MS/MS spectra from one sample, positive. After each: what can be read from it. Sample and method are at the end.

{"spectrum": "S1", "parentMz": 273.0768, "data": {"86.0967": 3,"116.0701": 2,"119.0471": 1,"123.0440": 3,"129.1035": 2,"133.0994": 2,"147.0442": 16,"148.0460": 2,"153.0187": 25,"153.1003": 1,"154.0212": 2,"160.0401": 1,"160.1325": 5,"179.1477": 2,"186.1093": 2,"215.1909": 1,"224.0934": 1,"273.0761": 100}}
Low-mass fragments fit 123.0440 C7H7O2+, 86.0967 C5H12N+. RT = 248 s

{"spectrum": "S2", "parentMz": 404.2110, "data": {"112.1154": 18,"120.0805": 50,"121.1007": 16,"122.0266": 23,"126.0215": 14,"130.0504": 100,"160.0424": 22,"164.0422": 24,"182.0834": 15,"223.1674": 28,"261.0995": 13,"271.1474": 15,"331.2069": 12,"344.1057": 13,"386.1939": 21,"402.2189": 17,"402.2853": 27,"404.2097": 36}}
Tentative composition C19H34NO6S+. A better scan would help confirm this. RT = 253 s

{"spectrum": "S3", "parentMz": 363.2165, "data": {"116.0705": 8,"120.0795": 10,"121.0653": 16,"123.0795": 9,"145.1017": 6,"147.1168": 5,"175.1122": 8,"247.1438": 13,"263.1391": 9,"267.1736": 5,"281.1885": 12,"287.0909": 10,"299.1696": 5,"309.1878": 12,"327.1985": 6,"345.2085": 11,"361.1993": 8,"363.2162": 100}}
Low-mass fragments fit 145.1017 C11H13+, 121.0653 C8H9O+, 116.0705 C5H10NO2+. RT = 252 s

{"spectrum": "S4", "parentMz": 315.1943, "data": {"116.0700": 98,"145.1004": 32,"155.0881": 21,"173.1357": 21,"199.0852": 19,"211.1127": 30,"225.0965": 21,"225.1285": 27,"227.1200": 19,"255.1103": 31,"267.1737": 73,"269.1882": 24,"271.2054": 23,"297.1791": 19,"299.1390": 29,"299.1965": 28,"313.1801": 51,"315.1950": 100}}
Ion formula C20H27O3+; adduct and structure open. A better scan would help confirm this. Much of the strong signal is not assigned to this ion. RT = 258 s

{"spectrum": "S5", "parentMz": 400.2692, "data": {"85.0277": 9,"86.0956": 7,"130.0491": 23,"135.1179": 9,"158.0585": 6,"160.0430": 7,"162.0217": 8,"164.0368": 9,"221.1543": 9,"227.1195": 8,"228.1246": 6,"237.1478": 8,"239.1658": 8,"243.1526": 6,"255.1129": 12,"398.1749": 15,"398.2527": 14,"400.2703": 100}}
Tentative composition C21H38NO6+. RT = 267 s

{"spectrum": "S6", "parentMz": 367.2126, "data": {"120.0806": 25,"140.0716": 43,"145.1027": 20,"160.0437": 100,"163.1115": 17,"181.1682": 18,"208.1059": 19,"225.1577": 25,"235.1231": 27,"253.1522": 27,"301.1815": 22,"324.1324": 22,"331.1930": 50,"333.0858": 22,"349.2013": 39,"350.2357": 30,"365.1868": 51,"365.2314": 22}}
Mass differences fit H2O to 349.2013, 2 H2O to 331.1930. Low-mass fragments fit 120.0806 C8H10N+. Possible markers: 120.0806 (phenylalanine immonium). RT = 245 s

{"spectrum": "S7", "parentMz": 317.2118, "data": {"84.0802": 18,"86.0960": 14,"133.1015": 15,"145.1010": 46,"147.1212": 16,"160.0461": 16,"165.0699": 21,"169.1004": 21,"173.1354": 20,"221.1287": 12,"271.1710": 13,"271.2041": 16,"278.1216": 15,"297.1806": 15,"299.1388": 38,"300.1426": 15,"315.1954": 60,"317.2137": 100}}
Mass differences fit C2H6O to 271.1710. Low-mass fragments fit 145.1010 C11H13+, 133.1015 C10H13+, 84.0802 C5H10N+. Possible markers: 84.0802 (lysine or pipecolate immonium). RT = 255 s

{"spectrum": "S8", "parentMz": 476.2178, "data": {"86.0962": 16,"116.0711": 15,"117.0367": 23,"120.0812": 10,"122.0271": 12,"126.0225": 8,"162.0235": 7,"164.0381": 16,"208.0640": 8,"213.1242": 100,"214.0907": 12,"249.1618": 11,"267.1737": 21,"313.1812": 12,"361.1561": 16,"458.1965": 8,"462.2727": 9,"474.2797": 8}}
Low-mass fragments fit 120.0812 C8H10N+, 116.0711 C5H10NO2+, 86.0962 C5H12N+. Possible markers: 86.0962 (leucine or isoleucine immonium). RT = 254 s

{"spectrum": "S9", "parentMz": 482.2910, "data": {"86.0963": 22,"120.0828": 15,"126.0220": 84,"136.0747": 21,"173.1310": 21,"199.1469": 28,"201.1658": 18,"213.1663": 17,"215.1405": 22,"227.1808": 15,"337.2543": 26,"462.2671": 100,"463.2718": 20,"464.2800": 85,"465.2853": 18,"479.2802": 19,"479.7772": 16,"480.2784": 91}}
Mass differences fit H2O to 464.2800. Low-mass fragments fit 86.0963 C5H12N+. Possible markers: 86.0963 (leucine or isoleucine immonium). RT = 251 s

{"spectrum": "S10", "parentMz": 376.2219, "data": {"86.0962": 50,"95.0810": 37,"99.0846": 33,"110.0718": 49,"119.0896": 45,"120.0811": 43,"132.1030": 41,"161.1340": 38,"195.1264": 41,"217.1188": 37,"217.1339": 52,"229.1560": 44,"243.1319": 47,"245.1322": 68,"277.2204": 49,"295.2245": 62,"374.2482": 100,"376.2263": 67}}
Low-mass fragments fit 120.0811 C8H10N+, 86.0962 C5H12N+. Possible markers: 120.0811 (phenylalanine immonium), 86.0962 (leucine or isoleucine immonium). RT = 246 s

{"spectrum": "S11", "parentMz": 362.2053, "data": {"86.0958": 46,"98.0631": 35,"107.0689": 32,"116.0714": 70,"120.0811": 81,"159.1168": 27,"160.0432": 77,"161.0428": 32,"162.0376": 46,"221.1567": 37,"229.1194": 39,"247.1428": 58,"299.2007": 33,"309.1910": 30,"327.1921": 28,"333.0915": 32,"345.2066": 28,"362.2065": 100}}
Tentative composition C19H28N3O4+. A better scan would help confirm this. RT = 249 s

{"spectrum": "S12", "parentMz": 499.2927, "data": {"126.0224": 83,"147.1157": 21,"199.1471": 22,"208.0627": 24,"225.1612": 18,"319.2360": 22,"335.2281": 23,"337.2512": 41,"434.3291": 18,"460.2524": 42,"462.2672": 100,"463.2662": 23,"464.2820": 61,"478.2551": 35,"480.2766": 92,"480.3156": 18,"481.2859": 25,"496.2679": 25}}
Tentative composition C26H44NO6S+. The selected precursor is its M+1 isotope peak. RT = 255 s

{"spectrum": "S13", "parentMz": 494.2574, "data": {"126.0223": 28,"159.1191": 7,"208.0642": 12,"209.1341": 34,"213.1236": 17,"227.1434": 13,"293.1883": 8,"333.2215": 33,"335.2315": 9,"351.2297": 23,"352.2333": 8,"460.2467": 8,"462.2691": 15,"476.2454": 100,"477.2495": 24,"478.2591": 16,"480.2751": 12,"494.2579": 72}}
Ion formula C26H40NO6S+; adduct and structure open. A better scan would help confirm this. RT = 253 s

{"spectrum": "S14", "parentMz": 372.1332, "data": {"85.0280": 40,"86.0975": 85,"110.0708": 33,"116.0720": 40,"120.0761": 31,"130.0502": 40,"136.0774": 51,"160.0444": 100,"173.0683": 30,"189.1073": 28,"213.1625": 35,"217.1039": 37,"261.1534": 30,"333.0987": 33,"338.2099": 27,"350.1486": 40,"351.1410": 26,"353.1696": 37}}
Low-mass fragments fit 130.0502 C5H8NO3+, 110.0708 C5H8N3+, 85.0280 C4H5O2+. Possible markers: 110.0708 (histidine immonium). RT = 245 s

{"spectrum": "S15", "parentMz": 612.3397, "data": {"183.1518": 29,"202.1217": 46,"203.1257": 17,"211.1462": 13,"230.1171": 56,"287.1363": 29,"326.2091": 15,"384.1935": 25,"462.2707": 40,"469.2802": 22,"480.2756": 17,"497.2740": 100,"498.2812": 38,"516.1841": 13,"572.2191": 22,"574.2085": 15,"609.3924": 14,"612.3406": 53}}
C32H46N5O7+; most likely C32H45N5O7 as [M+H]+. No structure assigned. A better scan would help confirm this. RT = 265 s

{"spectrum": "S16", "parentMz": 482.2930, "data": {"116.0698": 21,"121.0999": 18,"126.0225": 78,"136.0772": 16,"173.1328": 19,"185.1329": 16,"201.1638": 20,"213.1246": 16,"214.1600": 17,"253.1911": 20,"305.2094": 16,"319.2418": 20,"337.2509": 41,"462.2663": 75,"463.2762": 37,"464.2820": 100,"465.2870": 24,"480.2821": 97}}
Tentative composition C26H44NO5S+. This ion alone may not settle the call. RT = 252 s

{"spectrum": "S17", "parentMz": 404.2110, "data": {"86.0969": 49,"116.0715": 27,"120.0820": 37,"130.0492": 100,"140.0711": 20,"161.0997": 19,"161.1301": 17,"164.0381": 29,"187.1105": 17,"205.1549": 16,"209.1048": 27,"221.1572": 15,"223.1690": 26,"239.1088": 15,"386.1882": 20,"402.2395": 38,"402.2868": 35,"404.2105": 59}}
Tentative composition C19H34NO6S+. A better scan would help confirm this. RT = 252 s

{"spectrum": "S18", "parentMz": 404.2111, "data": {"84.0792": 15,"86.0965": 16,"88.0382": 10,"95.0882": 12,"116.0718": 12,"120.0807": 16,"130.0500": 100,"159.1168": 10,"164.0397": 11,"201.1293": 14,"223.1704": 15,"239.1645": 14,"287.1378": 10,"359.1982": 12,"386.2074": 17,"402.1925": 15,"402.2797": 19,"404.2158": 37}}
Tentative composition C19H34NO6S+. A better scan would help confirm this. RT = 262 s

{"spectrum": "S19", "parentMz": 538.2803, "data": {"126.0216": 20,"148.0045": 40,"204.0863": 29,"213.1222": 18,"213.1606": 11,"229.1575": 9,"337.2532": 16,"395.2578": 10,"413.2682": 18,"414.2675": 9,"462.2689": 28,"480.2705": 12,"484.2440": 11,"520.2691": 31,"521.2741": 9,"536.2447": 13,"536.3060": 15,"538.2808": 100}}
C26H45NNaO7S+; most likely C26H45NO7S as [M+Na]+. No structure assigned. RT = 258 s

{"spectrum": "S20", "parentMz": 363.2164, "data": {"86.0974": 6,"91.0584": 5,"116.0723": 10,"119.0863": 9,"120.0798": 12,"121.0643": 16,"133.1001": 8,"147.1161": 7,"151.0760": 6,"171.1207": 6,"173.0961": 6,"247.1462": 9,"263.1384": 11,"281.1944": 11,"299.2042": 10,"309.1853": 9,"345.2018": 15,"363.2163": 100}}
Mass differences fit 3 H2O to 309.1853. Low-mass fragments fit 151.0760 C9H11O2+, 147.1161 C11H15+, 119.0863 C9H11+. RT = 251 s

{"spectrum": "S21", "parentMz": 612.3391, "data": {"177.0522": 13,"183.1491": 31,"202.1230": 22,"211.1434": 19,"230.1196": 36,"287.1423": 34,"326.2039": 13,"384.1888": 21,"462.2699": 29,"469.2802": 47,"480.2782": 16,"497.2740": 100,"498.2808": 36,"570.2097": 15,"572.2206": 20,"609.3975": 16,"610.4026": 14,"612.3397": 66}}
C32H46N5O7+; most likely C32H45N5O7 as [M+H]+. No structure assigned. RT = 266 s

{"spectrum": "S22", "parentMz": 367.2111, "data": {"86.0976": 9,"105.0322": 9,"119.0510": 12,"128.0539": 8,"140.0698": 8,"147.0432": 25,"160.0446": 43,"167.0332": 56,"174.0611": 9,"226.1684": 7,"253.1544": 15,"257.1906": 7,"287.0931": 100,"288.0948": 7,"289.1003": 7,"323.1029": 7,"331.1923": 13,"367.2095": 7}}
Tentative composition C20H31O6+. A better scan would help confirm this. RT = 248 s

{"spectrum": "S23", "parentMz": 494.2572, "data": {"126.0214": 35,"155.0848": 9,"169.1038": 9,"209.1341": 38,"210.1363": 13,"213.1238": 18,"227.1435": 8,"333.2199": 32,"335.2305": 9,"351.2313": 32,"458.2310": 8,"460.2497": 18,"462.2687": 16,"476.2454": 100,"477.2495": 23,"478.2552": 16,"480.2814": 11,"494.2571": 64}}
Tentative composition C26H40NO6S+. RT = 254 s

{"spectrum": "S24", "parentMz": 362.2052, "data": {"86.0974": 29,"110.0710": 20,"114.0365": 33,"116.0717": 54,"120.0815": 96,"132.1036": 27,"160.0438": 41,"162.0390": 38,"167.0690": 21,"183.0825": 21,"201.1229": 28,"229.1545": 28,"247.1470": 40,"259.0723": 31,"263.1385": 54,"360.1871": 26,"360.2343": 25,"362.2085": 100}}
Tentative composition C19H28N3O4+. A better scan would help confirm this. RT = 247 s

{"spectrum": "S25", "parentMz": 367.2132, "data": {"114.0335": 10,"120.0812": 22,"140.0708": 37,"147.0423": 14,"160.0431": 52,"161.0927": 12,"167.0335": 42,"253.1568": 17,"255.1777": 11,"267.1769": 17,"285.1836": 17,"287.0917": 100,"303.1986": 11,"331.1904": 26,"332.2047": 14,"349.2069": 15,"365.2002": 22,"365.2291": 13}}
Mass differences fit CH2O2 + H2O to 303.1986. Low-mass fragments fit 140.0708 C7H10NO2+, 120.0812 C8H10N+. Possible markers: 120.0812 (phenylalanine immonium). RT = 247 s

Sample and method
Organism: Mus musculus
Acquired on: maXis
Preparation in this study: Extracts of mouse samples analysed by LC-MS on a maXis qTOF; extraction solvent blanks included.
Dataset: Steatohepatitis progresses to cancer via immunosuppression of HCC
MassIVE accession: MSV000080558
